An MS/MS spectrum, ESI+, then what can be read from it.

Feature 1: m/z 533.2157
    533.216 (I=222) precursor
    413.267 (I=122)
    142.939 (I=999) C2H4ClOS2+
Annotation: Tentative composition C26H42ClO5S2+. This scan alone may not settle the call. RT = 219 s

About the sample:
Organism or sample type: Mus musculus
MS platform: Q Exactive
Material: feces
Project: IHCair BSH mouse fecal QE
Keywords: mouse, fecal, hypoxia, bile salt hydrolase, bile
Accession: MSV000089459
